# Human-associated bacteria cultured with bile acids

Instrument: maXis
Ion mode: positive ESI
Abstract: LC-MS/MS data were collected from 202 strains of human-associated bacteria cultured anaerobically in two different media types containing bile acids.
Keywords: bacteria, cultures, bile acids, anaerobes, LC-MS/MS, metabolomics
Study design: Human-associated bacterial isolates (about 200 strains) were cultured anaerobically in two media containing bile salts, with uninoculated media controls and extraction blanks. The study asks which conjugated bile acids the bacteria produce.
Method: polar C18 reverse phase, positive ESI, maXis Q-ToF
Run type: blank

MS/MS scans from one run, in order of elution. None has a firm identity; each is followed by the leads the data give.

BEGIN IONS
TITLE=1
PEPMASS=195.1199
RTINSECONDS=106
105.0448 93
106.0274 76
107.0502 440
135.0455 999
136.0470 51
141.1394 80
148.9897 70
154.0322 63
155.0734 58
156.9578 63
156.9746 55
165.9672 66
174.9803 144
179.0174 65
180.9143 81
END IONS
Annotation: Ion formula probably C11H16NO2+. The selected precursor is its M+1 isotope peak.

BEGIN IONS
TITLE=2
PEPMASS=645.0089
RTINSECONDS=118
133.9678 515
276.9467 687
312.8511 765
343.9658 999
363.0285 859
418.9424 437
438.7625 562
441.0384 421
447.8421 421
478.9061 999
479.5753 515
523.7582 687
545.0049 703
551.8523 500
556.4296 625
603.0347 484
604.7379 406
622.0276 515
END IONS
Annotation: Likely inorganic or metal-containing ion. (p = 0.65)

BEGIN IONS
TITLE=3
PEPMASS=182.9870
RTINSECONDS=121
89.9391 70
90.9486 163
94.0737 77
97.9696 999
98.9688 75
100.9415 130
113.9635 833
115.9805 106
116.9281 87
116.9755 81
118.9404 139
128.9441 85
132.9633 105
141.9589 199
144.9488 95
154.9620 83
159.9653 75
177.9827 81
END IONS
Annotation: Likely inorganic or metal-containing ion. (p = 0.80)

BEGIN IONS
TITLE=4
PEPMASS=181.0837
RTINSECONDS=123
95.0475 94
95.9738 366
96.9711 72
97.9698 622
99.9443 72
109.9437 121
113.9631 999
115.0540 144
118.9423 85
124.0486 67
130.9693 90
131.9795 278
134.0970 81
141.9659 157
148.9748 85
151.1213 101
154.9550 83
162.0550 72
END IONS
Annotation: Likely inorganic or metal-containing ion. This scan alone may not settle the call. (p = 0.64)

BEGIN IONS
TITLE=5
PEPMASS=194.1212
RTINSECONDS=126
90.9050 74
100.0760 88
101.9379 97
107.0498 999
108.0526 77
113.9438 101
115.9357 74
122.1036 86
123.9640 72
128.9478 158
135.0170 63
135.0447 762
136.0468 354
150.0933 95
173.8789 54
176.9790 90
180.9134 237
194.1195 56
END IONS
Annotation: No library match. Formula: undetermined.

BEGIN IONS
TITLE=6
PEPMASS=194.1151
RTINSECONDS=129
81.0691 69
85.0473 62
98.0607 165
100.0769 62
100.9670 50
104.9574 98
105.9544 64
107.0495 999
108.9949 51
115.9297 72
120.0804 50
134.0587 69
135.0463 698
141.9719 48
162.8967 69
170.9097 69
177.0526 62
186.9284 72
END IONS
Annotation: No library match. Formula: undetermined. By mass alone: 98.0607 C5H8NO+, 81.0691 C6H9+.

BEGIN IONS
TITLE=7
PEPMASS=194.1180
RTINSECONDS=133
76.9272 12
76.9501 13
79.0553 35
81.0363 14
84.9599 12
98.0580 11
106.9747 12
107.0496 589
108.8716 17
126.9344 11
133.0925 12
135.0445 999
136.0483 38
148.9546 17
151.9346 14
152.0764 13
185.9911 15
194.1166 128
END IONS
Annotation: Ion formula C11H16NO2+; adduct and structure open. This scan alone may not settle the call. (p = 0.97)

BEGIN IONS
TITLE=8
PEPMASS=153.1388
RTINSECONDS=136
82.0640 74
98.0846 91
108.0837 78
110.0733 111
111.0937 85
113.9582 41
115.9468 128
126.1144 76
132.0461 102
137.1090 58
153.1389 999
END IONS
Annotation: Ion formula probably C9H17N2+.

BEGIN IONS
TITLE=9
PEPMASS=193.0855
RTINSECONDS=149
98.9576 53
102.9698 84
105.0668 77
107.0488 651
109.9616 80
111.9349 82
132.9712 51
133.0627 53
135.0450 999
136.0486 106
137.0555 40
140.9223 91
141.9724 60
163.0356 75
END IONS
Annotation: C11H13O3+; most likely C11H12O3 as [M+H]+. No structure assigned. This scan alone may not settle the call. (p = 0.79).
Chance of each structure for C11H12O3 [M+H]+: Piperonyl acetone, CC(=O)CCc1ccc2c(c1)OCO2: 0.21 | 2,2-dimethyl-4H-1,3-benzodioxine-6-carbaldehyde, CC1(C)OCc2cc(C=O)ccc2O1: 0.07 | something else: 0.72

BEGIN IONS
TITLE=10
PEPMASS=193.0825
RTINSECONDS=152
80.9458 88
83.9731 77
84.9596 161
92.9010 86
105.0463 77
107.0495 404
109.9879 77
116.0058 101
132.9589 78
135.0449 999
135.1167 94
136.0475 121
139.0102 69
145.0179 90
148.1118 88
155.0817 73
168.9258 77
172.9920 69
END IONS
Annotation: Ion formula probably C9H14NaO3+. This scan alone may not settle the call.

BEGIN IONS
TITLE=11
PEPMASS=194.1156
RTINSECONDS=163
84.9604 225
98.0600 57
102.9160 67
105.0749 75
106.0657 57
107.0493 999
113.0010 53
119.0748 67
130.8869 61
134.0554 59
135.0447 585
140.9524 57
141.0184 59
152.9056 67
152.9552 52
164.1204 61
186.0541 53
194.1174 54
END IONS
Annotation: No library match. Formula: undetermined.

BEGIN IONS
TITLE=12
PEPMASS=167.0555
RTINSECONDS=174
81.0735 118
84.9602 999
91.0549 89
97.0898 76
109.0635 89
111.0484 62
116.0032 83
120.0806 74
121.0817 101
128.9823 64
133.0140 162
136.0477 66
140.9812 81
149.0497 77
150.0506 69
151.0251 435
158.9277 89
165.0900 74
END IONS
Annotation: Ion formula probably C5H11O6+. This scan alone may not settle the call. Much of the strong signal is not assigned to this ion.

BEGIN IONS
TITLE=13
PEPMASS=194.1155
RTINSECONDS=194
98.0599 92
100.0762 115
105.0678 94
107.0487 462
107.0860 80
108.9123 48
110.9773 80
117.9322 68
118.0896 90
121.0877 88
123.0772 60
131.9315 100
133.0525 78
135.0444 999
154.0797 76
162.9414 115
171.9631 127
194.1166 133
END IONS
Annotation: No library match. Formula: undetermined. By mass alone: 100.0762 C5H10NO+.

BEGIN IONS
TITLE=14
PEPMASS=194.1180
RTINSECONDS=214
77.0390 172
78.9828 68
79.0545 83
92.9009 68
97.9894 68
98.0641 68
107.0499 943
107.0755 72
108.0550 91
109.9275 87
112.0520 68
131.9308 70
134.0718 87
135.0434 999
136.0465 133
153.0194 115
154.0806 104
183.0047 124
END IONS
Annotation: Ion formula C11H16NO2+; adduct and structure open. This scan alone may not settle the call. (p = 0.98)

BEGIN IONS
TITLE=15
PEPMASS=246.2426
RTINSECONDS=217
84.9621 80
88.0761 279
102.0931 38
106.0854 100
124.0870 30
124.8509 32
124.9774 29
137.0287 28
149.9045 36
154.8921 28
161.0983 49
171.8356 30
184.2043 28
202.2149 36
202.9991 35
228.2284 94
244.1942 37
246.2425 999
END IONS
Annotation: Fragment formulas: 106.0854 C4H12NO2+, 88.0761 C4H10NO+. Ion formula C14H32NO2+; adduct and structure open.
